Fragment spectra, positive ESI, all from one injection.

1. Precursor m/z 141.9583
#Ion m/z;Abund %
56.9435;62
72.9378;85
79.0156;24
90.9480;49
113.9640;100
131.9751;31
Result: Reads as inorganic or metal-containing ion. Elutes at 449 s. Energy setting: 30.

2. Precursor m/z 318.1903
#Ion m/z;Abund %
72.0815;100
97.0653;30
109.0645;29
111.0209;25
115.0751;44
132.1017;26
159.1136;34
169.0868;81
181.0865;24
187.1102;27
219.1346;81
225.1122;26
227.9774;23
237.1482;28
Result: Best ion formula, uncertain: C15H28NO6+. This scan alone may not settle the call. Elutes at 451 s. Energy setting: 30.
Assigned peaks: 72.0815: C4H10N+ | 97.0653: C6H9O+ | 109.0645: C7H9O+ | 115.0751: C6H11O2+ | 132.1017: C6H14NO2+ | 169.0868: C9H13O3+ | 225.1122: C12H17O4+

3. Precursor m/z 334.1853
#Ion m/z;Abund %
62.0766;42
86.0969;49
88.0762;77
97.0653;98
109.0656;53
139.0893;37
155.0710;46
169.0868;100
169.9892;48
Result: Best ion formula, uncertain: C15H28NO7+. Elutes at 453 s. Energy setting: 30.
Assigned peaks: 86.0969: C5H12N+ | 88.0762: C4H10NO+ | 97.0653: C6H9O+ | 109.0656: C7H9O+ | 155.0710: C8H11O3+ | 169.0868: C9H13O3+
Ranked candidates for C15H24O7 [M+NH4]+: CCC(OC(=O)C(C)C)C1CC(OC(C)=O)C(OC(C)=O)O1 (12%) | none of these (88%)

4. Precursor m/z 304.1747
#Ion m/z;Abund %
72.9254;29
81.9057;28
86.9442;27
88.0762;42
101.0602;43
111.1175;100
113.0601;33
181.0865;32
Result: Best ion formula, uncertain: C14H26NO6+. Elutes at 454 s. Energy setting: 30.
Assigned peaks: 88.0762: C4H10NO+ | 101.0602: C5H9O2+ | 111.1175: C8H15+ | 113.0601: C6H9O2+
Ranked candidates for C14H22O6 [M+NH4]+: C=C(C)C(=O)OCCOCCOCCOC(=O)C(=C)C (28%) | none of these (72%)

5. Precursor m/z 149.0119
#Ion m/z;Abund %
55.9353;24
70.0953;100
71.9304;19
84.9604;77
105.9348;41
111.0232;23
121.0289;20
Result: Reads as inorganic or metal-containing ion. Elutes at 455 s. Energy setting: 30.

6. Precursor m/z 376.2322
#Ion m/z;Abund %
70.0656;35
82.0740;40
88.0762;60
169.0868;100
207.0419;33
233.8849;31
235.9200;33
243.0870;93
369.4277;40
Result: Best ion formula, uncertain: C18H34NO7+. Much of the strong signal is not assigned to this ion. Elutes at 455 s. Energy setting: 30.

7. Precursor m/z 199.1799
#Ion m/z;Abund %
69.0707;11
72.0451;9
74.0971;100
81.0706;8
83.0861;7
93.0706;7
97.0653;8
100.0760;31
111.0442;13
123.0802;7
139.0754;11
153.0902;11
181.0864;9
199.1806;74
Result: Ion C11H23N2O+, likely [M+H]+ of C11H22N2O; structure open. Class: Organic carbonic acids and derivatives. Elutes at 458 s. Energy setting: 30.
Assigned peaks: 69.0707: C5H9+ | 72.0451: C3H6NO+ | 74.0971: C4H12N+ | 81.0706: C6H9+ | 83.0861: C6H11+ | 93.0706: C7H9+ | 97.0653: C6H9O+ | 100.0760: C5H10NO+ | 199.1806: precursor
Ranked candidates for C11H22N2O [M+H]+: 3-cyclohexyl-1,1-diethylurea, CCN(CC)C(=O)NC1CCCCC1 (42%) | 3-(cyclopentylmethyl)-1,1-diethylurea, CCN(CC)C(=O)NCC1CCCC1 (6%) | none of these (52%)

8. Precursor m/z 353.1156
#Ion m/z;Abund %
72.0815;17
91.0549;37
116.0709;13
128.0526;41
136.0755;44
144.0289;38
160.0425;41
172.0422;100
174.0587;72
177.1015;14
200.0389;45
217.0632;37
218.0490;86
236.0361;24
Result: Ion C16H21N2O5S+, likely [M+H]+ of C16H20N2O5S; structure open. Elutes at 458 s. Energy setting: 30.
Assigned peaks: 72.0815: C4H10N+ | 91.0549: C7H7+ | 116.0709: C5H10NO2+ | 128.0526: C6H10NS+ | 136.0755: C8H10NO+ | 144.0289: C5H6NO4+ | 160.0425: C6H10NO2S+ | 174.0587: C7H12NO2S+ | 200.0389: C8H10NO3S+ | 218.0490: C8H12NO4S+
Ranked candidates for C16H20N2O5S [M+H]+: Benzylpenicilloic acid, CC1(C)SC(C(NC(=O)Cc2ccccc2)C(=O)O)NC1C(=O)O (43%) | CC1(C)C(C(=O)O)N2C(=O)C(NC(=O)Cc3ccccc3)C2[SH]1O (10%) | CC(C)(S)C(NC=C(NC(=O)Cc1ccccc1)C(=O)O)C(=O)O (3%) | none of these (44%)

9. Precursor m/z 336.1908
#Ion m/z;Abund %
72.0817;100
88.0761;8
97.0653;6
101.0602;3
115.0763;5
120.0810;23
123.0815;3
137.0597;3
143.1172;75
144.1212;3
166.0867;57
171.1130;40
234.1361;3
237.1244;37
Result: Tentatively Ala-Val-Phe, CC(N)C(=O)NC(C(=O)NC(Cc1ccccc1)C(=O)O)C(C)C or a related isomer (C17H25N3O4, [M+H]+). Class: Polypeptides. Elutes at 459 s. Energy setting: 30.
Assigned peaks: 72.0817: C4H10N+ | 88.0761: C4H10NO+ | 97.0653: C6H9O+ | 115.0763: C6H11O2+ | 120.0810: C8H10N+ | 166.0867: C9H12NO2+ | 171.1130: C8H15N2O2+ | 237.1244: C12H17N2O3+
Ranked candidates for C17H25N3O4 [M+H]+: Ala-Val-Phe, CC(N)C(=O)NC(C(=O)NC(Cc1ccccc1)C(=O)O)C(C)C (25%) | Val-Ala-Phe, CC(NC(=O)C(N)C(C)C)C(=O)NC(Cc1ccccc1)C(=O)O (7%) | none of these (68%)

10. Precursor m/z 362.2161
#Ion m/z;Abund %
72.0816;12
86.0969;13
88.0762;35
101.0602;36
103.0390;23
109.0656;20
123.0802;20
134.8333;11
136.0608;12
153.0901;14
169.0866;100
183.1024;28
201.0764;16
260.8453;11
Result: Best ion formula, uncertain: C17H32NO7+. Elutes at 460 s. Energy setting: 30.
Assigned peaks: 101.0602: C5H9O2+ | 103.0390: C4H7O3+ | 109.0656: C7H9O+ | 123.0802: C8H11O+ | 169.0866: C9H13O3+ | 183.1024: C10H15O3+ | 201.0764: C9H13O5+

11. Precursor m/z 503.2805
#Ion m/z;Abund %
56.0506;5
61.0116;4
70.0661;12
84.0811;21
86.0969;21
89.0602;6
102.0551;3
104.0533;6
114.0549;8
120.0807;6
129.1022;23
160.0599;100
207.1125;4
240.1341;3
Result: Composition C20H43N2O12+; not identified further. This scan alone may not settle the call. Elutes at 461 s. Energy setting: 30.

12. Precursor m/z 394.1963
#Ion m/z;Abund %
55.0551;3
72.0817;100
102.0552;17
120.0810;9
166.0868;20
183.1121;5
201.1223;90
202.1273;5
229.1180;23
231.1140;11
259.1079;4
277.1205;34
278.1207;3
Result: Tentatively Val-Glu-Phe, CC(C)C(N)C(=O)NC(CCC(=O)O)C(=O)NC(Cc1ccccc1)C(=O)O or a related isomer (C19H27N3O6, [M+H]+). Elutes at 463 s. Energy setting: 30.
Assigned peaks: 72.0817: C4H10N+ | 102.0552: C4H8NO2+ | 120.0810: C8H10N+ | 166.0868: C9H12NO2+ | 231.1140: C13H15N2O2+
Ranked candidates for C19H27N3O6 [M+H]+: Val-Glu-Phe, CC(C)C(N)C(=O)NC(CCC(=O)O)C(=O)NC(Cc1ccccc1)C(=O)O (69%) | none of these (31%)

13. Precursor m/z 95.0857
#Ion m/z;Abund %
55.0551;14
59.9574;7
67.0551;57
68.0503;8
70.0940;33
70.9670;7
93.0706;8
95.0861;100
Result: Ion C7H11+, likely [M+H-H2O]+ of C7H12O; structure open. This scan alone may not settle the call. Elutes at 466 s. Energy setting: 30.
Assigned peaks: 55.0551: C4H7+ | 67.0551: C5H7+ | 95.0861: precursor
Ranked candidates for C7H12O [M+H-H2O]+: 2E,4Z-Heptadien-1-ol, CCC=CC=CCO (19%) | none of these (81%)

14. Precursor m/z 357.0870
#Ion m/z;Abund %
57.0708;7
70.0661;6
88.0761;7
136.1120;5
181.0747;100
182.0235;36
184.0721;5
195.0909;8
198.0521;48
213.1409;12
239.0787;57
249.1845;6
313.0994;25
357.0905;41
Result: Tentatively Penicillin G, CC1(C)SC2C(NC(=O)Cc3ccccc3)C(=O)N2C1C(=O)O or a related isomer (C16H18N2O4S, [M+Na]+). Elutes at 466 s. Energy setting: 30.
Assigned peaks: 57.0708: C4H9+ | 70.0661: C4H8N+ | 88.0761: C4H10NO+ | 136.1120: C9H14N+ | 181.0747: C10H10N2Na+ | 195.0909: C11H12N2Na+ | 313.0994: C15H18N2NaO2S+ | 357.0905: precursor
Ranked candidates for C16H18N2O4S [M+Na]+: Penicillin G, CC1(C)SC2C(NC(=O)Cc3ccccc3)C(=O)N2C1C(=O)O (68%) | benzylpenillic acid, CC1(C)SC2C(C(=O)O)N=C(Cc3ccccc3)N2C1C(=O)O (8%) | CC1(C)SC(C2N=C(Cc3ccccc3)OC2=O)NC1C(=O)O (5%) | Cc1ccc(C(=O)NC2C(=O)N3C2SC(C)(C)C3C(=O)O)cc1 (5%) | COC1(N=Cc2ccccc2)C(=O)N2C(C(=O)O)C(C)(C)SC21 (5%) | none of these (9%)

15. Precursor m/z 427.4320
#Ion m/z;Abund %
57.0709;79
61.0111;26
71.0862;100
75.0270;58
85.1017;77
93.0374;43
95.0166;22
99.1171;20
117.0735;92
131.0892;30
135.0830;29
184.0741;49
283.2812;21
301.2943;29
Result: Fragments with one fitting formula: 99.1171 C7H15+, 85.1017 C6H13+, 71.0862 C5H11+. Elutes at 467 s. Energy setting: 30.

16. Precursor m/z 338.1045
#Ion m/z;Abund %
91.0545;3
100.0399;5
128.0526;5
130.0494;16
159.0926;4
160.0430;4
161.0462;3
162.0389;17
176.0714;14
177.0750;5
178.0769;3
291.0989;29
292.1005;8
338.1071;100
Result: Fragments with one fitting formula: 159.0926 C10H11N2+, 100.0399 C4H6NO2+, 91.0545 C7H7+. Elutes at 468 s. Energy setting: 30.

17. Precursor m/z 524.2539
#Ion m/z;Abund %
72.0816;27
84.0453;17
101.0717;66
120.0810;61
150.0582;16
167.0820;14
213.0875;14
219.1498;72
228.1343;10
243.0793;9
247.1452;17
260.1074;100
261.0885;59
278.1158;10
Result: Best ion formula, uncertain: C24H38N5O6S+. Elutes at 468 s. Energy setting: 30.
Assigned peaks: 72.0816: C4H10N+ | 84.0453: C4H6NO+ | 101.0717: C4H9N2O+ | 120.0810: C8H10N+ | 150.0582: C5H12NO2S+ | 167.0820: C8H11N2O2+ | 213.0875: C9H13N2O4+ | 219.1498: C13H19N2O+ | 228.1343: C10H18N3O3+ | 247.1452: C14H19N2O2+ | 261.0885: C13H13N2O4+

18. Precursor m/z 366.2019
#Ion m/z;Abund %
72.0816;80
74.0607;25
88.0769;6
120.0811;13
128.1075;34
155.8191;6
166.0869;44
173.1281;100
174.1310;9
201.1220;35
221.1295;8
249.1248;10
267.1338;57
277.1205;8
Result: Tentatively Val-Thr-Phe, CC(C)C(N)C(=O)NC(C(=O)NC(Cc1ccccc1)C(=O)O)C(C)O or a related isomer (C18H27N3O5, [M+H]+). Class: Polypeptides. Elutes at 469 s. Energy setting: 30.
Assigned peaks: 72.0816: C4H10N+ | 74.0607: C3H8NO+ | 88.0769: C4H10NO+ | 120.0811: C8H10N+ | 128.1075: C7H14NO+ | 166.0869: C9H12NO2+ | 173.1281: C8H17N2O2+ | 221.1295: C12H17N2O2+ | 249.1248: C13H17N2O3+
Ranked candidates for C18H27N3O5 [M+H]+: Val-Thr-Phe, CC(C)C(N)C(=O)NC(C(=O)NC(Cc1ccccc1)C(=O)O)C(C)O (57%) | Thr-Val-Phe, CC(C)C(NC(=O)C(N)C(C)O)C(=O)NC(Cc1ccccc1)C(=O)O (7%) | none of these (36%)

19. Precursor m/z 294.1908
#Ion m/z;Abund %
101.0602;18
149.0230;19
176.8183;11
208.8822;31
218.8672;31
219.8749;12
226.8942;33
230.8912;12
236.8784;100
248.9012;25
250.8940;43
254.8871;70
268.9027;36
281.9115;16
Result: Reads as inorganic or metal-containing ion. Elutes at 470 s. Energy setting: 30.

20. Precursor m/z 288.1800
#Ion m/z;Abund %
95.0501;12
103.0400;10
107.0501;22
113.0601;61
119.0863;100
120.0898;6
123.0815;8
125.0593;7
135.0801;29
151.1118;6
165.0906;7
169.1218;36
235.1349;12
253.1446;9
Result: Ion C14H26NO5+, likely [M+NH4]+ of C14H22O5; structure open. Elutes at 470 s. Energy setting: 30.
Assigned peaks: 95.0501: C6H7O+ | 103.0400: C4H7O3+ | 107.0501: C7H7O+ | 113.0601: C6H9O2+ | 119.0863: C9H11+ | 123.0815: C8H11O+ | 125.0593: C7H9O2+ | 135.0801: C9H11O+ | 151.1118: C10H15O+ | 253.1446: C14H21O4+

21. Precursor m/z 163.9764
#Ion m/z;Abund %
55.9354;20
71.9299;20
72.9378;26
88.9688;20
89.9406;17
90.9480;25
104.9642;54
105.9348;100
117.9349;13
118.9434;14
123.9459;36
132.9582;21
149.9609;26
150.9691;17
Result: Reads as inorganic or metal-containing ion. Elutes at 470 s. Energy setting: 30.

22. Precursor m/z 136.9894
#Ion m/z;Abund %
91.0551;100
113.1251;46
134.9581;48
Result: Probably not a sample metabolite as such: iron adduct ion, FeC2H9O3+. This scan alone may not settle the call. Elutes at 470 s. Energy setting: 30.

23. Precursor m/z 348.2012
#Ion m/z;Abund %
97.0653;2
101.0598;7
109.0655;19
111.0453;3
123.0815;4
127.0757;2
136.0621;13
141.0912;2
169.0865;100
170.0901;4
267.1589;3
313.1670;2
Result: Candidate ion formulas, none certain: C16H30NO7+ (55% of fragment height). If right, neutral C16H26O7, [M+NH4]+. Assuming C16H30NO7+: main product ions: 169.0865 C9H13O3+, 123.0815 C8H11O+, 109.0655 C7H9O+, 101.0598 C5H9O2+. Elutes at 470 s. Energy setting: 30.

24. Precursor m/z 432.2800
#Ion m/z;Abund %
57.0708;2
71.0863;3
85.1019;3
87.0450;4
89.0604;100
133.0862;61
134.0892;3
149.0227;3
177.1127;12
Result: [M+NH4]+ of C18H38O10, probably Nonaethylene glycol, OCCOCCOCCOCCOCCOCCOCCOCCOCCO. Class: Organooxygen compounds. Elutes at 471 s. Energy setting: 30.
Assigned peaks: 89.0604: C4H9O2+ from *CCOCCO | 133.0862: C6H13O3+ from *CCOCCOCCO | 177.1127: C8H17O4+ from *CCOCCOCCOCCO
Ranked candidates for C18H38O10 [M+NH4]+: Nonaethylene glycol, OCCOCCOCCOCCOCCOCCOCCOCCOCCO (86%) | none of these (14%)

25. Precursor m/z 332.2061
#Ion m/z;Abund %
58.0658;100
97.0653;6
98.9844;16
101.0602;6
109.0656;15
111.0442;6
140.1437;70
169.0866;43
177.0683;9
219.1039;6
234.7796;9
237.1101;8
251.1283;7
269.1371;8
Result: Best ion formula, uncertain: C16H30NO6+. Elutes at 472 s. Energy setting: 30.
Assigned peaks: 97.0653: C6H9O+ | 101.0602: C5H9O2+ | 109.0656: C7H9O+ | 111.0442: C6H7O2+ | 169.0866: C9H13O3+ | 251.1283: C14H19O4+

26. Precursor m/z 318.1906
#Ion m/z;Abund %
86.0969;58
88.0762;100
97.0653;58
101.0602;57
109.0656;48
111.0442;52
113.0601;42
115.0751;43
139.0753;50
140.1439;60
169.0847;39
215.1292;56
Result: Best ion formula, uncertain: C15H28NO6+. This scan alone may not settle the call. Elutes at 472 s. Energy setting: 30.
Assigned peaks: 86.0969: C5H12N+ | 88.0762: C4H10NO+ | 97.0653: C6H9O+ | 101.0602: C5H9O2+ | 109.0656: C7H9O+ | 111.0442: C6H7O2+ | 113.0601: C6H9O2+ | 115.0751: C6H11O2+ | 139.0753: C8H11O2+ | 140.1439: C9H18N+ | 215.1292: C11H19O4+

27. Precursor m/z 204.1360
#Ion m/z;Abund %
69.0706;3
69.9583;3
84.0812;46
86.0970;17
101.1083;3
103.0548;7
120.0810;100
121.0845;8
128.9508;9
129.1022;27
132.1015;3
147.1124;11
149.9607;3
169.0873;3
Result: Reads as multiply charged ion. Another ion of the same compound would help confirm this. Elutes at 473 s. Energy setting: 30.

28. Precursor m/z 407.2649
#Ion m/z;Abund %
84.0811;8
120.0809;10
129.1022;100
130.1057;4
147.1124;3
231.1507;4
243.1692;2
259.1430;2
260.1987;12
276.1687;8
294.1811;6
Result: Tentatively Lys-Phe-Leu, CC(C)CC(NC(=O)C(Cc1ccccc1)NC(=O)C(N)CCCCN)C(=O)O or a related isomer (C21H34N4O4, [M+H]+). Elutes at 473 s. Energy setting: 30.
Assigned peaks: 84.0811: C5H10N+ | 120.0809: C8H10N+ | 129.1022: C6H13N2O+
Ranked candidates for C21H34N4O4 [M+H]+: Lys-Phe-Leu, CC(C)CC(NC(=O)C(Cc1ccccc1)NC(=O)C(N)CCCCN)C(=O)O (8%) | Lys-Phe-Ile, CCC(C)C(NC(=O)C(Cc1ccccc1)NC(=O)C(N)CCCCN)C(=O)O (5%) | none of these (87%)

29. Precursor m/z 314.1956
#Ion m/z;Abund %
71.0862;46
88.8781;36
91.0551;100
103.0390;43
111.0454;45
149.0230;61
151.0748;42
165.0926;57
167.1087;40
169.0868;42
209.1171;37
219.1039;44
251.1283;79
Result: Ion C16H28NO5+, likely [M+NH4]+ of C16H24O5; structure open. Elutes at 474 s. Energy setting: 30.
Assigned peaks: 71.0862: C5H11+ | 91.0551: C7H7+ | 103.0390: C4H7O3+ | 111.0454: C6H7O2+ | 149.0230: C8H5O3+ | 169.0868: C9H13O3+ | 209.1171: C12H17O3+ | 251.1283: C14H19O4+

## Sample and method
Organism or sample type: Homo sapiens
Instrument: Agilent 6545 QTOF
Strain: MDA-MB-231
Genotype: KDM2B knockdown (shKDM2B)
Material: breast cancer cells
Extract: 80% methanol
Sample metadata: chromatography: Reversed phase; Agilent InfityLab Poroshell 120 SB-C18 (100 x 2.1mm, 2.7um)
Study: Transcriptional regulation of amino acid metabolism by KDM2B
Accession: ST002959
